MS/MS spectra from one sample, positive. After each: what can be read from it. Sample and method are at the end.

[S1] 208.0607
99.0372:9 105.0339:9[C7H5O+] 116.0508:6 124.0778:10 126.0320:9 133.0619:5 134.0582:13 136.0605:7 144.0495:6 145.0155:11 149.0584:11 161.9988:8 162.0544:100[C9H8NO2+ (CH2O2 lost)] 163.0607:8 165.1664:5 176.0533:9 177.0040:8 180.0372:7 182.0081:8 189.0046:8 190.0522:16 190.0923:8 198.0133:6 202.9786:6 204.0132:11 204.1129:9
Call: C10H10NO4+; most likely C10H9NO4 as [M+H]+. No structure assigned. (p = 0.76). tR 1.5 min.

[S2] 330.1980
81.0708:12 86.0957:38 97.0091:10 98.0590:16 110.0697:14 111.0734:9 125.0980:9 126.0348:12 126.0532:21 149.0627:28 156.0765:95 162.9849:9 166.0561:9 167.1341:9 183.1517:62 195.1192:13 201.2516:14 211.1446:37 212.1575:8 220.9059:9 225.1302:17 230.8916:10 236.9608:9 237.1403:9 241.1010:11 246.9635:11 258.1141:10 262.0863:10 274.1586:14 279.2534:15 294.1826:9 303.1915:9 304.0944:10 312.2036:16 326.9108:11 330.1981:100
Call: Low-mass fragments fit 86.0957 C5H12N+, 81.0708 C6H9+. tR 1.9 min.

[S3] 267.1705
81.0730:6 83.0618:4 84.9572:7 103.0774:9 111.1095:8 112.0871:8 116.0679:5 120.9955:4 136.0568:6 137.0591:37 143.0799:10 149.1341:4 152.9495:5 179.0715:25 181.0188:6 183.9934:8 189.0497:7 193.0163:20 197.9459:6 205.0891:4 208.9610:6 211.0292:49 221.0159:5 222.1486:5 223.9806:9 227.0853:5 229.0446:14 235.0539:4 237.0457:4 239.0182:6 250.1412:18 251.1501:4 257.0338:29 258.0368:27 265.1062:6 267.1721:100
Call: Best ion formula, uncertain: C14H23N2O3+. tR 1.0 min.

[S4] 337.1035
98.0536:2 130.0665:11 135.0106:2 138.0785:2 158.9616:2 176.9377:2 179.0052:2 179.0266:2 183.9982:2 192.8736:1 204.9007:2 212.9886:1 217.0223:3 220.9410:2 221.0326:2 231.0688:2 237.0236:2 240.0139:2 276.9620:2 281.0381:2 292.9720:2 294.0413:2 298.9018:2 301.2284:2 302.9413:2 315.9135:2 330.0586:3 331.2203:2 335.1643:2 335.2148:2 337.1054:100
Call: Best ion formula, uncertain: C18H18NaO5+. This ion alone may not settle the call. tR 1.2 min.

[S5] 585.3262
126.0340:6 171.0681:10 171.0894:7 177.0559:7[C10H9O3+] 217.1187:19 227.9767:7 261.0376:7 271.9297:8 314.1697:100 315.1762:14 325.1939:9 340.9734:8 348.0795:6[C10H14N5O9+] 353.0216:7 353.1817:6 360.9253:7 366.9941:8 381.2253:7 385.0184:10 385.2114:7 394.1353:7 402.1363:9 415.2173:10 420.9986:9 436.2862:9 467.0389:9 468.2805:9[C22H38N5O6+] 481.0305:7 496.9550:7 518.1820:11 533.8495:8 535.0486:8 536.2754:7[C25H38N5O8+ (CH7NO lost)] 542.2999:7 567.3251:10 585.3254:76[precursor]
Call: C26H45N6O9+; most likely C26H44N6O9 as [M+H]+. No structure assigned. Likely class: Polypeptides. A better scan would help confirm this. (p = 0.90). tR 1.9 min.
Chance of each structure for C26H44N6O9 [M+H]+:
CC(N)C(=O)NC(C(=O)NC(C(=O)N1CCCC1C(=O)N1CCCC1C(=O)NC(C(=O)O)C(C)O)C(C)O)C(C)C (in silico): 0.12
none of these: 0.88

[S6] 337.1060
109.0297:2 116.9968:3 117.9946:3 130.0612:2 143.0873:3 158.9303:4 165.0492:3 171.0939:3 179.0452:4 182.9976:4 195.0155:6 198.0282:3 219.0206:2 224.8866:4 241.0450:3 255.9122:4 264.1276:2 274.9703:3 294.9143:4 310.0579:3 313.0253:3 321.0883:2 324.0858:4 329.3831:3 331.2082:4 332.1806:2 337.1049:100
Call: Best ion formula, uncertain: C18H18NaO5+. This ion alone may not settle the call. tR 1.9 min.

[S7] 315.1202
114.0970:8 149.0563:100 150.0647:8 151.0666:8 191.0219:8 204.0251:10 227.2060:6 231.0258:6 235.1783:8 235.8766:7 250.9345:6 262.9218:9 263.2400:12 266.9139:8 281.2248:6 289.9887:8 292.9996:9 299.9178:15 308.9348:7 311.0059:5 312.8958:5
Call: Best ion formula, uncertain: C18H19O5+. A better scan would help confirm this. Some main peaks are unassigned, so the spectrum may be mixed. tR 1.6 min.

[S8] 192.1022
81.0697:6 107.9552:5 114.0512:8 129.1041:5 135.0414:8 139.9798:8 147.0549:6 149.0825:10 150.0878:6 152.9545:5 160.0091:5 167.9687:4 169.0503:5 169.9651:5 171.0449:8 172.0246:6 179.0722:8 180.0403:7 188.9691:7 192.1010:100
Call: Best ion formula, uncertain: C11H14NO2+. tR 2.0 min.

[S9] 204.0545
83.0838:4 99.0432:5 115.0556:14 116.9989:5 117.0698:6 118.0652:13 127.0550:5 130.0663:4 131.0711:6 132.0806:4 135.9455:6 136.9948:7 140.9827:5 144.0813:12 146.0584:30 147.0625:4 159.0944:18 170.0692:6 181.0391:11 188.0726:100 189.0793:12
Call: Low-mass fragments fit 127.0550 C10H7+. tR 1.0 min.

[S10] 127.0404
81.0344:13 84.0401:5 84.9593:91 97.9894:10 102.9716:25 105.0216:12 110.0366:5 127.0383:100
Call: Likely inorganic or metal-containing ion. (p = 0.80). tR 1.2 min.

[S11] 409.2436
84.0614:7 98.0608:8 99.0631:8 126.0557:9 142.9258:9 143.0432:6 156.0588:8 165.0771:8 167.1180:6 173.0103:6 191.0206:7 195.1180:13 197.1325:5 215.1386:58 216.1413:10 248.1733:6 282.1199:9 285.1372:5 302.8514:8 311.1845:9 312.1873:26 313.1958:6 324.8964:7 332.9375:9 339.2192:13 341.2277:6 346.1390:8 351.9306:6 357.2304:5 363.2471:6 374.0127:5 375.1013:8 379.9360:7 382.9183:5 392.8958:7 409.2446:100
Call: Ion formula C20H33N4O5+; adduct and structure open. A better scan would help confirm this. tR 1.6 min.

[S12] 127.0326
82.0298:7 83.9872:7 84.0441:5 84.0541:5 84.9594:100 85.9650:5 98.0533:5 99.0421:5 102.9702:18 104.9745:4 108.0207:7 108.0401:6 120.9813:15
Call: Likely inorganic or metal-containing ion. (p = 0.80). tR 1.3 min.

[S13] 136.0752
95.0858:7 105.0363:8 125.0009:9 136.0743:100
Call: Best ion formula, uncertain: C8H10NO+. A better scan would help confirm this. tR 1.7 min.

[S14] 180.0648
84.9623:8 98.0299:9 104.8752:5 105.0343:100[C7H5O+ (C2H5NO2 lost)] 106.0360:8 120.0157:8 152.9496:7 155.9705:5 157.9711:10 159.0018:5 162.1288:6 163.1852:5 171.0165:10 174.0932:10
Call: Ion formula C9H10NO3+; adduct and structure open. A better scan would help confirm this. (p = 0.97). tR 1.4 min.

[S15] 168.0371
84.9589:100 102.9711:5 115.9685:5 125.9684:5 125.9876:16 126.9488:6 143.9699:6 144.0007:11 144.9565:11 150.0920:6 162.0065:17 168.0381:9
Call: Likely inorganic or metal-containing ion. A better scan would help confirm this. (p = 0.77). tR 1.6 min.

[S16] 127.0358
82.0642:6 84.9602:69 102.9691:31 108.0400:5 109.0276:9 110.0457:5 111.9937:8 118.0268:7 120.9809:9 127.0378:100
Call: Likely inorganic or metal-containing ion. (p = 0.80). tR 1.6 min.

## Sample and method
Sample origin: Homo sapiens
MS platform: impact
Preparation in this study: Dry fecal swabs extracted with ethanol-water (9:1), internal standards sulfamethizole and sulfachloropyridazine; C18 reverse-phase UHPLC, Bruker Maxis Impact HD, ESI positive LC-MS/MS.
Sample: extract: ethanol-water (9:1); method: C18 reverse phase, ESI positive, Maxis Impact HD; clinical group: healthy; time: day 6; material: feces
Dataset: Malawi Legume Study
Accession: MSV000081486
